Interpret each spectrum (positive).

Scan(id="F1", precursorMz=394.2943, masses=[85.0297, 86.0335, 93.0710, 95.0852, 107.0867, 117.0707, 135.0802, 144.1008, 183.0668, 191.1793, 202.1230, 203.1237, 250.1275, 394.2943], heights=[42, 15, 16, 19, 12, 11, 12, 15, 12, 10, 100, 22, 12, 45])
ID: Tentative composition C23H40NO4+. RT = 198 s.
Fragment ions: 95.0852: C7H11+; 117.0707: C9H9+; 135.0802: C9H11O+; 144.1008: C7H14NO2+; 191.1793: C14H23+; 202.1230: C13H16NO+; 394.2943: precursor

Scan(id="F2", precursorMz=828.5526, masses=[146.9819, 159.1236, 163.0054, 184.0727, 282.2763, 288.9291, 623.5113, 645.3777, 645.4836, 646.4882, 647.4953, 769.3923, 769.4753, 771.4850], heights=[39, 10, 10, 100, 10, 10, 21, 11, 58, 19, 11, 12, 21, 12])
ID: A weak lead: PC 40:9, C48H78NO8P, [M+H]+. RT = 284 s.
Fragment ions: 184.0727: C5H15NO4P+; 282.2763: C18H36NO+; 623.5113: C38H72O4P+; 645.3777: C36H56NO7P+•; 769.4753: C45H70O8P+; 771.4850: C44H70NO8P+•

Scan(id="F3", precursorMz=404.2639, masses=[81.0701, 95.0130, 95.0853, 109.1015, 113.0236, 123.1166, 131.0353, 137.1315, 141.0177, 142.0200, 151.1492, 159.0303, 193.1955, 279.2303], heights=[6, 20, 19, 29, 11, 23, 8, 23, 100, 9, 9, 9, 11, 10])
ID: C20H38NO7+; most likely C20H34O7 as [M+NH4]+. No structure assigned. This scan alone may not settle the call. RT = 174 s.
Fragment ions: 81.0701: C6H9+; 95.0130: C5H3O2+; 95.0853: C7H11+; 109.1015: C8H13+; 113.0236: C5H5O3+; 123.1166: C9H15+; 137.1315: C10H17+; 141.0177: C6H5O4+; 193.1955: C14H25+; 279.2303: C18H31O2+
Structure candidates for C20H34O7 [M+NH4]+, most likely first: CCCCCCCCCCCCCC(=O)OCC(O)C1OC(=O)C(O)=C1O 0.09; CCCCCCCCCCCCCC(=O)OCC(O)C1OC(=O)C(O)C1=O 0.04; CCCCCCCCCCCCOC1=C(O)C(C(O)COC(C)=O)OC1=O 0.04; not listed 0.83

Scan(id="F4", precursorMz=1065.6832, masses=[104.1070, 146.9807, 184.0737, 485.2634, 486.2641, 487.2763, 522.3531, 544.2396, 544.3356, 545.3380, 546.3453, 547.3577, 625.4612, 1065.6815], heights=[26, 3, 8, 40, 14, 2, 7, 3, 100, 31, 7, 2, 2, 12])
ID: Composition C52H104N2NaO14P2+; not identified further. Some main peaks are unassigned, so the spectrum may be mixed. RT = 228 s

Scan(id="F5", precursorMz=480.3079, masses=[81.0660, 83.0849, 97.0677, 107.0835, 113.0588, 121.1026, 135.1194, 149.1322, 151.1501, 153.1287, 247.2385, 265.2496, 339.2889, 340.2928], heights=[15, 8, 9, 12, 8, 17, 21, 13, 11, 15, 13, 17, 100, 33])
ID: Composition C23H47NO7P+; not identified further. This scan alone may not settle the call. RT = 218 s

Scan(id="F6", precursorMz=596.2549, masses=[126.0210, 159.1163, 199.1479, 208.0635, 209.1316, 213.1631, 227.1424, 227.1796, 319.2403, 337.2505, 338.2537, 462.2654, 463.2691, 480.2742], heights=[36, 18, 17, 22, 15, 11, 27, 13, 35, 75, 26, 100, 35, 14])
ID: [M+H]+ of C26H45NO10S2; a weak lead is 3-Sulfocholyltaurine, CC(CCC(=O)NCCS(=O)(=O)O)C1CCC2C3C(O)CC4CC(OS(=O)(=O)O)CCC4(C)C3CC(O)C12C or something close to it. Likely class: Steroids and steroid derivatives. RT = 128 s.
Fragment ions: 126.0210: C2H8NO3S+; 159.1163: C12H15+; 199.1479: C15H19+; 208.0635: C7H14NO4S+; 209.1316: C16H17+; 213.1631: C16H21+; 227.1424: C16H19O+; 227.1796: C17H23+; 319.2403: C24H31+; 337.2505: C24H33O+; 462.2654: C22H40NO9+
Structure candidates for C26H45NO10S2 [M+H]+, most likely first: 3-Sulfocholyltaurine, CC(CCC(=O)NCCS(=O)(=O)O)C1CCC2C3C(O)CC4CC(OS(=O)(=O)O)CCC4(C)C3CC(O)C12C 0.40; CC(CCC(=O)NCCS(=O)(=O)O)C1CCC2C3C(OS(=O)(=O)O)CC4CC(O)CCC4(C)C3CC(O)C12C 0.13; CC(CCC(=O)NCCS(=O)(=O)O)C1CCC2C3C(OS(=O)(=O)O)C(O)C4CC(O)CCC4(C)C3CCC12C 0.06; not listed 0.41

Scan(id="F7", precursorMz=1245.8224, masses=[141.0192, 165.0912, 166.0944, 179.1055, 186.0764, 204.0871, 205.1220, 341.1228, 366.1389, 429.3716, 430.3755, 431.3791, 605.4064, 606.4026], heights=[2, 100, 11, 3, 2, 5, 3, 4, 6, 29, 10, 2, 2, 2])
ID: Tentative composition C70H117O18+. RT = 281 s.
Fragment ions: 165.0912: C10H13O2+; 429.3716: C29H49O2+

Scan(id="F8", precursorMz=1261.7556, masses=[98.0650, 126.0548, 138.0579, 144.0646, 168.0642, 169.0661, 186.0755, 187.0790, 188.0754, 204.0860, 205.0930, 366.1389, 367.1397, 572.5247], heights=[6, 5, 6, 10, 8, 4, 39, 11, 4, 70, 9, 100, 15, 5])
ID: Tentative composition C60H113N2O25+. This ion alone may not settle the call. RT = 374 s.
Fragment ions: 126.0548: C6H8NO2+; 144.0646: C6H10NO3+; 168.0642: C8H10NO3+; 186.0755: C8H12NO4+; 204.0860: C8H14NO5+; 366.1389: C14H24NO10+

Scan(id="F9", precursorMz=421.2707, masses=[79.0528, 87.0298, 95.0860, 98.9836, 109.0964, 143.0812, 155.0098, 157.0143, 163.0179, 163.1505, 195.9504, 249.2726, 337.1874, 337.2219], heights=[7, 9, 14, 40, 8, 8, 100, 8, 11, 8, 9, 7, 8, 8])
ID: C21H42O6P+; most likely C21H41O6P as [M+H]+. No structure assigned. RT = 305 s.
Fragment ions: 95.0860: C7H11+; 98.9836: H4O4P+; 155.0098: C3H8O5P+
Structure candidates for C21H41O6P [M+H]+, most likely first: CPA(18:0/0:0), CCCCCCCCCCCCCCCCCC(=O)OCC1COP(=O)(O)O1 0.23; CCCCCCCC=CCCCCCCCCC1OCC(COP(=O)(O)O)O1 0.14; CCCCCCCCC=CCCCCCCCC1OCC(COP(=O)(O)O)O1 0.07; not listed 0.56

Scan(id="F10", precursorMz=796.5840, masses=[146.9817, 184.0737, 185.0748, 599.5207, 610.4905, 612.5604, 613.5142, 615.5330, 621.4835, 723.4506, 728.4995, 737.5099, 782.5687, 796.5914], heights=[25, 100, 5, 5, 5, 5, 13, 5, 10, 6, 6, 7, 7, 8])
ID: C45H83NO8P+; most likely C45H82NO8P as [M+H]+. No structure assigned. RT = 380 s.
Fragment ions: 184.0737: C5H15NO4P+; 613.5142: C40H69O4+; 615.5330: C40H71O4+; 621.4835: C34H70O7P+; 737.5099: C42H74O8P+; 782.5687: C44H81NO8P+; 796.5914: precursor

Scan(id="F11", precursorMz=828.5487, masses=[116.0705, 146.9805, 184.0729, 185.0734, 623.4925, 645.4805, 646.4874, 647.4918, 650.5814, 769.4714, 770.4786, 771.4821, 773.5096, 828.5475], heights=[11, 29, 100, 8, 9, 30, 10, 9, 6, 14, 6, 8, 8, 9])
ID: Tentative composition C48H79NO8P+. RT = 350 s.
Fragment ions: 116.0705: C5H10NO2+; 184.0729: C5H15NO4P+; 770.4786: C44H69NO8P+; 773.5096: C45H74O8P+; 828.5475: precursor

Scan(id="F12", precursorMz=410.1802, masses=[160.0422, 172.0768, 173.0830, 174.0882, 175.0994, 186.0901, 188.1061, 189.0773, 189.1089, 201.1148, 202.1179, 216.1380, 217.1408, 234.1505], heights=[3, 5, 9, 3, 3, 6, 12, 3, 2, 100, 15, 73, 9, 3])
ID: Tentative composition C20H28NO8+. This scan alone may not settle the call. RT = 120 s.
Fragment ions: 186.0901: C12H12NO+; 188.1061: C12H14NO+; 201.1148: C13H15NO+•; 216.1380: C14H18NO+

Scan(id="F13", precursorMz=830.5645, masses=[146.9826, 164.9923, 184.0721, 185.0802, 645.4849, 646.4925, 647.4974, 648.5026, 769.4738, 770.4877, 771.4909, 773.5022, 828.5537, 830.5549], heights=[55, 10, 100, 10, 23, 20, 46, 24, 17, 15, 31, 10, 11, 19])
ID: A weak lead: PC 40:8, C48H81NO8P, [M]+. RT = 369 s.
Fragment ions: 146.9826: C4H4O4P+; 184.0721: C5H15NO4P+; 185.0802: C9H13O4+; 770.4877: C45H71O8P+•; 771.4909: C45H72O8P+

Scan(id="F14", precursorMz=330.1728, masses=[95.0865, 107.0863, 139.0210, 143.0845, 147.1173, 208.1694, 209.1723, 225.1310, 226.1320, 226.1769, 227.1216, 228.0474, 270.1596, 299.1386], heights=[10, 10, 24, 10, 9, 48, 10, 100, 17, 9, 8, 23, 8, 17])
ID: Tentative composition C16H28NO4S+. RT = 146 s.
Fragment ions: 107.0863: C8H11+; 139.0210: C7H7OS+; 143.0845: C11H11+; 147.1173: C11H15+; 208.1694: C13H22NO+; 225.1310: C13H21OS+

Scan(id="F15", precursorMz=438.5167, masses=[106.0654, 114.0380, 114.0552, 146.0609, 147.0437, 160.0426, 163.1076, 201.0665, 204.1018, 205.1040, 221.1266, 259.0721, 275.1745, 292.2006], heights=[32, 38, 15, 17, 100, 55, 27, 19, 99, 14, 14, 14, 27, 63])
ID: Low-mass fragments fit 114.0552 C5H8NO2+, 106.0654 C7H8N+. No confident formula. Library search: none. RT = 116 s

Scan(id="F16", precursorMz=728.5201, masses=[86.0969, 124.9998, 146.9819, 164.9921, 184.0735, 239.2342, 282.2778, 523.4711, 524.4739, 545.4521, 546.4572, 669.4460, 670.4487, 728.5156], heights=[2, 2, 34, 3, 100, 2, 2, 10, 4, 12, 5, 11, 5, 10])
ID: Tentative composition C38H76NNaO8P+. RT = 367 s.
Fragment ions: 146.9819: C2H5NaO4P+; 669.4460: C35H67NaO8P+; 728.5156: precursor

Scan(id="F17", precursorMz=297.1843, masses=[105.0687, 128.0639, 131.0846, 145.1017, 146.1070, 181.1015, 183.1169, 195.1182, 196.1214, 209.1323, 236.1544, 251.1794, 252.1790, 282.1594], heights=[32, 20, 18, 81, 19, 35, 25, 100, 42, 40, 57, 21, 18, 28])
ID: Composition C20H25O2+; not identified further. RT = 150 s.
Fragment ions: 105.0687: C8H9+; 131.0846: C10H11+; 145.1017: C11H13+; 181.1015: C14H13+; 183.1169: C14H15+; 209.1323: C16H17+; 236.1544: C18H20+•; 251.1794: C19H23+; 282.1594: C19H22O2+•
Structure candidates, most likely first: 15-Hydroxy-6-en-dehydroabietic acid, CC(C)(O)c1ccc2c(c1)C=CC1C(C)(C(=O)O)CCCC21C as [M+H-H2O]+ 0.07; C=C(C)c1ccc2c(c1)C=CC1C(C)(C(=O)O)CCCC21C as [M+H]+ 0.05; not listed 0.88

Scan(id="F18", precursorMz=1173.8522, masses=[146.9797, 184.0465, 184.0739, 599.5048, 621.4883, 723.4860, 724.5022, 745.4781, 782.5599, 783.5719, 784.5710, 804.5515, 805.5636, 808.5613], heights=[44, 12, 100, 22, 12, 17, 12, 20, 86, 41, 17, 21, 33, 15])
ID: No confident formula. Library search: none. RT = 356 s

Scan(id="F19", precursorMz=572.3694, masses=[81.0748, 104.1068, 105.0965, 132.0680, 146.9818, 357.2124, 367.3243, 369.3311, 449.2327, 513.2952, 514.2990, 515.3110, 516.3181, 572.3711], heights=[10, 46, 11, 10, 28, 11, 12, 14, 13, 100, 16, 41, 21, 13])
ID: A weak lead: LPC 20:1, C28H56NO7P, [M+Na]+. RT = 270 s.
Fragment ions: 104.1068: C5H14NO+; 146.9818: C2H5NaO4P+; 367.3243: C26H41N+•; 513.2952: C25H47NaO7P+; 515.3110: C25H49NaO7P+; 572.3711: precursor

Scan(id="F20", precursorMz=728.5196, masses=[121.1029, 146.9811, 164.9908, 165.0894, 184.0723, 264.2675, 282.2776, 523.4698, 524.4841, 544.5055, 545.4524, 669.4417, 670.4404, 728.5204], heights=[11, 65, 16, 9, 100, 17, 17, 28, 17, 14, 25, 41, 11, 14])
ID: C40H75NO8P+; most likely C40H74NO8P as [M+H]+. No structure assigned. RT = 345 s.
Fragment ions: 165.0894: C10H13O2+; 184.0723: C5H15NO4P+; 264.2675: C18H34N+; 282.2776: C18H36NO+; 523.4698: C33H63O4+; 524.4841: C36H62NO+; 544.5055: C36H66NO2+; 545.4524: C35H61O4+; 670.4404: C36H65NO8P+; 728.5204: precursor

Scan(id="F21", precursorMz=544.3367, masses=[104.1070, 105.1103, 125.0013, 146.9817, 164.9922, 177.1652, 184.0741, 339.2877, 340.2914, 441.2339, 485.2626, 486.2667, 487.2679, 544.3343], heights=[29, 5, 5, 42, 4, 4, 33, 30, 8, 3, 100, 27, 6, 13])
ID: C26H52NNaO7P+; most likely C26H52NO7P as [M+Na]+. No structure assigned. RT = 224 s.
Fragment ions: 104.1070: C5H14NO+; 146.9817: C2H5NaO4P+; 485.2626: C23H43NaO7P+; 544.3343: precursor

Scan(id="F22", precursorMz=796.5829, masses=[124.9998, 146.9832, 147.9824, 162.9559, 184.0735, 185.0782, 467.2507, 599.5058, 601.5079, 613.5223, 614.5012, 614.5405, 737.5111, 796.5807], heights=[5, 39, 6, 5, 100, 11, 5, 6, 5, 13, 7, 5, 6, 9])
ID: C45H83NO8P+; most likely C45H82NO8P as [M+H]+. No structure assigned. RT = 379 s.
Fragment ions: 124.9998: C2H6O4P+; 146.9832: C4H4O4P+; 184.0735: C5H15NO4P+; 737.5111: C42H74O8P+; 796.5807: precursor

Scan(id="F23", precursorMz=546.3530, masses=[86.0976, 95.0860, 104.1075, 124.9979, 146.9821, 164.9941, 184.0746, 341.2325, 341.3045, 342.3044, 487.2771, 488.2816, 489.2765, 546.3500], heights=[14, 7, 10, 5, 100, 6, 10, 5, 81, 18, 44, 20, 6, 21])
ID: Probably LPC 18:0, C26H54NO7P, as [M+Na]+. RT = 249 s.
Fragment ions: 95.0860: C7H11+; 104.1075: C5H14NO+; 146.9821: C2H5NaO4P+; 184.0746: C12H10NO+; 341.3045: C21H41O3+; 487.2771: C23H45NaO7P+; 546.3500: precursor

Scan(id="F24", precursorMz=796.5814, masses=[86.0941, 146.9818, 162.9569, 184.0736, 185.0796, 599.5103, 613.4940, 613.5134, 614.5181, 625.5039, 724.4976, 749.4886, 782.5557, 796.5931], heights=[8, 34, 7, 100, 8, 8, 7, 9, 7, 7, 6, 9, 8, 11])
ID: Tentative composition C45H83NO8P+. RT = 315 s.
Fragment ions: 184.0736: C5H15NO4P+

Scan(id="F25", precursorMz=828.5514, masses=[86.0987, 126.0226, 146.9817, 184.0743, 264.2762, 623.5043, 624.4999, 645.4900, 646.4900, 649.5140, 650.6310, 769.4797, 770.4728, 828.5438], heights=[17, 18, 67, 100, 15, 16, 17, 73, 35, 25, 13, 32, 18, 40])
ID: Tentative composition C46H80NNaO8P+. Likely class: Glycerophospholipids. RT = 318 s.
Fragment ions: 146.9817: C2H5NaO4P+; 184.0743: C12H10NO+; 624.4999: C40H66NO4+; 645.4900: C43H65O4+; 769.4797: C43H71NaO8P+; 770.4728: C42H70NNaO8P+; 828.5438: precursor

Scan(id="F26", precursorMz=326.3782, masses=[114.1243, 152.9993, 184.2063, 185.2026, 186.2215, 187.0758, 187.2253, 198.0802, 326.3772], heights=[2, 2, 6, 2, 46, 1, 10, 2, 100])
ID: [M]+ of C22H48N; a weak lead is Didecyl-dimethylammonium, CCCCCCCCCC[N+](C)(C)CCCCCCCCCC or something close to it. This scan alone may not settle the call. RT = 319 s.
Fragment ions: 184.2063: C12H26N+; 186.2215: C12H28N+; 326.3772: precursor
Structure candidates for C22H48N [M]+, most likely first: Didecyl-dimethylammonium, CCCCCCCCCC[N+](C)(C)CCCCCCCCCC 0.57; decyl-dimethyl-(8-methylnonyl)azanium, CCCCCCCCCC[N+](C)(C)CCCCCCCC(C)C 0.04; not listed 0.39

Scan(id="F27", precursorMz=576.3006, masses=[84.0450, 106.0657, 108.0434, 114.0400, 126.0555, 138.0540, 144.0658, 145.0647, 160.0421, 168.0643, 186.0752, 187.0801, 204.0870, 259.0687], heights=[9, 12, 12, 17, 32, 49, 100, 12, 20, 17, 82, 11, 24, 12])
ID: Tentative composition C27H46NO12+. This scan alone may not settle the call. RT = 151 s.
Fragment ions: 84.0450: C4H6NO+; 106.0657: C7H8N+; 108.0434: C6H6NO+; 126.0555: C6H8NO2+; 138.0540: C7H8NO2+; 144.0658: C6H10NO3+; 145.0647: C10H9O+; 168.0643: C8H10NO3+; 186.0752: C8H12NO4+; 204.0870: C8H14NO5+; 259.0687: C10H13NO7+•

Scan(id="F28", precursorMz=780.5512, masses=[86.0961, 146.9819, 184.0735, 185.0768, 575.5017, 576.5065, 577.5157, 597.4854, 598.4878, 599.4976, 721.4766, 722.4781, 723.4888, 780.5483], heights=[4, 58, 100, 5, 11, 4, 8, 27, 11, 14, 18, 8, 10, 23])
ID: Tentative composition C42H80NNaO8P+. Likely class: Glycerophospholipids. RT = 399 s.
Fragment ions: 86.0961: C5H12N+; 146.9819: C2H5NaO4P+; 721.4766: C39H71NaO8P+; 723.4888: C39H73NaO8P+; 780.5483: precursor

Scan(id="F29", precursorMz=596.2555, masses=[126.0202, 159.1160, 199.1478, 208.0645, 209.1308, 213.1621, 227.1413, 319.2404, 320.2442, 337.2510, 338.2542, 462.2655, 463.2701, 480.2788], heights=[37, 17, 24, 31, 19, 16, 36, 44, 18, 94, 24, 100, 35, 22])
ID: [M+H]+ of C26H45NO10S2; a weak lead is 3-Sulfocholyltaurine, CC(CCC(=O)NCCS(=O)(=O)O)C1CCC2C3C(O)CC4CC(OS(=O)(=O)O)CCC4(C)C3CC(O)C12C or something close to it. RT = 129 s.
Fragment ions: 159.1160: C12H15+; 199.1478: C15H19+; 208.0645: C7H14NO4S+; 209.1308: C16H17+; 213.1621: C16H21+; 227.1413: C16H19O+; 319.2404: C24H31+; 337.2510: C24H33O+; 462.2655: C22H40NO9+
Structure candidates for C26H45NO10S2 [M+H]+, most likely first: 3-Sulfocholyltaurine, CC(CCC(=O)NCCS(=O)(=O)O)C1CCC2C3C(O)CC4CC(OS(=O)(=O)O)CCC4(C)C3CC(O)C12C 0.40; CC(CCC(=O)NCCS(=O)(=O)O)C1CCC2C3C(OS(=O)(=O)O)CC4CC(O)CCC4(C)C3CC(O)C12C 0.13; CC(CCC(=O)NCCS(=O)(=O)O)C1CCC2C3C(OS(=O)(=O)O)C(O)C4CC(O)CCC4(C)C3CCC12C 0.06; not listed 0.41

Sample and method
Species: Mus musculus
Mass spectrometer: impact
Genotype: ApoE knockout
Material: feces
Title: ApoE-Knockout Mice Hypoxia Antibiotics
MassIVE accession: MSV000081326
